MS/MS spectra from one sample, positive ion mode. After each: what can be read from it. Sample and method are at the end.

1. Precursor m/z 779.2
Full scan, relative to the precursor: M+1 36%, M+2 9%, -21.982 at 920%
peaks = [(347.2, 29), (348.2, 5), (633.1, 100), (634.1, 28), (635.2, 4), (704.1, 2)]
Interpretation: Ion formula C33H40NaO20+; adduct and structure open. Another ion of the same compound would help confirm this. RT 28.7 min. Energy setting: 35.

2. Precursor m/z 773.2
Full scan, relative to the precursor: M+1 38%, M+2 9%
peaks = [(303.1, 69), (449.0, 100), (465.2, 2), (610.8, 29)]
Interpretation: Ion formula C33H41O21+; adduct and structure open. A better scan would help confirm this. RT 27.6 min. Energy setting: 35.

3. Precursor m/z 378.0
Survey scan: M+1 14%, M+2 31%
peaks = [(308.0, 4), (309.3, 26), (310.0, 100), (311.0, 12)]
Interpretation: Ion formula probably C15H17Cl3N3O2+. What was isolated is the M+2 isotope of that ion. RT 28.1 min. Energy setting: 35.

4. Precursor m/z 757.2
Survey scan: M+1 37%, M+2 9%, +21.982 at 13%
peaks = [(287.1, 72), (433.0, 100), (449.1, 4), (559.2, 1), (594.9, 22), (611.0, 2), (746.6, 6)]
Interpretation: Ion formula C33H41O20+; adduct and structure open. A better scan would help confirm this. RT 28.7 min. Energy setting: 35.

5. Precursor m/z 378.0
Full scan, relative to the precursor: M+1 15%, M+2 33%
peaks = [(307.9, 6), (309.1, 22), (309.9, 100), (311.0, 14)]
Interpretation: Ion formula probably C15H17Cl3N3O2+. What was isolated is the M+2 isotope of that ion. RT 28.4 min. Energy setting: 35.

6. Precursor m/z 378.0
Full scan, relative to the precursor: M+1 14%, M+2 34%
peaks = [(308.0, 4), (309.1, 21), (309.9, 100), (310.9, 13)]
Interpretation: Ion formula probably C15H17Cl3N3O2+. What was isolated is the M+2 isotope of that ion. RT 28.3 min. Energy setting: 35.

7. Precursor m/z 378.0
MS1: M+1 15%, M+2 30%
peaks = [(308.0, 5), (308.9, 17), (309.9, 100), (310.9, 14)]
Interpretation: Ion formula probably C15H17Cl3N3O2+. What was isolated is the M+2 isotope of that ion. RT 28.5 min. Energy setting: 35.

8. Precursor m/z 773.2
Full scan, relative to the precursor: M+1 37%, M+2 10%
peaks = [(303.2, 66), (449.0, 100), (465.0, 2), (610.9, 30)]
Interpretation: Ion formula C33H41O21+; adduct and structure open. A better scan would help confirm this. RT 27.7 min. Energy setting: 35.

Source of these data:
Source given for the study: Lotus japonicus
Acquired on: LTQ-FT (Thermo Fisher Scientific)
Sample metadata: ecotype: MG-20; tissue: flower; organism: Lotus japonicus
Project: Metabolic profiling of flavonoids in Lotus japonicus
